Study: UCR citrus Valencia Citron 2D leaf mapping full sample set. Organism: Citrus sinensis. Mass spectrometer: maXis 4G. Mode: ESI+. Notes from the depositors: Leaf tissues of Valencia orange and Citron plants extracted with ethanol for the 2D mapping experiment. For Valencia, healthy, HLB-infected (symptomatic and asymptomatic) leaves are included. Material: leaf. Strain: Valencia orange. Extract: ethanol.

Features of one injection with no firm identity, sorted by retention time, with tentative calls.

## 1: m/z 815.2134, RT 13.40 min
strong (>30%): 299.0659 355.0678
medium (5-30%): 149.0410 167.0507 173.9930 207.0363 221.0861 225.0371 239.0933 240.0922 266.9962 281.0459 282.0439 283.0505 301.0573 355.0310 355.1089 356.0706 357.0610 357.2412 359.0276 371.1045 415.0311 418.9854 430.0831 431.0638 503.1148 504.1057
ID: Reads as siloxane background ion. This scan alone may not settle the call.

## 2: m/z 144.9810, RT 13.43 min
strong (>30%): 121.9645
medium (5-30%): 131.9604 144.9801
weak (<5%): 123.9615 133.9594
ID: Reads as inorganic or metal-containing ion.

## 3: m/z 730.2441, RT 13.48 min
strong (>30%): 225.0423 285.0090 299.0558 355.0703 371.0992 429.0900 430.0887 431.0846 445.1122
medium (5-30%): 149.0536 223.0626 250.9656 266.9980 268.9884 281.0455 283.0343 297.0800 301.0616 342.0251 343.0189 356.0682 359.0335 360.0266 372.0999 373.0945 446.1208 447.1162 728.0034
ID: Reads as siloxane background ion. This scan alone may not settle the call.

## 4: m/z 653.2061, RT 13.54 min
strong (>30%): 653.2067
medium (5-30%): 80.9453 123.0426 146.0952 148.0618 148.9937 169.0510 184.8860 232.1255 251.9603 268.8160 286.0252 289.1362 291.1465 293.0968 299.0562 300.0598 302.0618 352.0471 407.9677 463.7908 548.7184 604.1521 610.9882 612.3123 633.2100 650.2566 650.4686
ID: Best ion formula, uncertain: C30H37O16+.

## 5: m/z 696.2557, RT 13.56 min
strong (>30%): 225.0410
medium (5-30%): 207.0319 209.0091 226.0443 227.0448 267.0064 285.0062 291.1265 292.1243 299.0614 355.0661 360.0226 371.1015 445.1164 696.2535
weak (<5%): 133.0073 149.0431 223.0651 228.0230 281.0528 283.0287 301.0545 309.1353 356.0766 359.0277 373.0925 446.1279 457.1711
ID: Reads as siloxane background ion.

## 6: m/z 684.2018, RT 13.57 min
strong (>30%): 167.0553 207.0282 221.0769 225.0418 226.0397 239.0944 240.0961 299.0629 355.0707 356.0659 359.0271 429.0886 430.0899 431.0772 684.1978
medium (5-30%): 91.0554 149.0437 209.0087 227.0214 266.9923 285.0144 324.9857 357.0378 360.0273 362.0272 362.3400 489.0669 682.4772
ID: Reads as siloxane background ion. This scan alone may not settle the call.

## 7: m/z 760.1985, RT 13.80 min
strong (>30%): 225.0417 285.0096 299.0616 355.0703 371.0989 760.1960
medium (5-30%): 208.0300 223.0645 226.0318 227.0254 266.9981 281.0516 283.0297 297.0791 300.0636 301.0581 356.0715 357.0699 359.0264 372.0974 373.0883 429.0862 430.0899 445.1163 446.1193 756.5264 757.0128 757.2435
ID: Reads as siloxane background ion.

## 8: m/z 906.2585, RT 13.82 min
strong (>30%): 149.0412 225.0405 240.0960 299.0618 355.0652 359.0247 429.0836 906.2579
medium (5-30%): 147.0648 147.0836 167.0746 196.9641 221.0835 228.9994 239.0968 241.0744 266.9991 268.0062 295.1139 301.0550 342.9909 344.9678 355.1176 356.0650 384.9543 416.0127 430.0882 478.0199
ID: Reads as siloxane background ion. This scan alone may not settle the call.
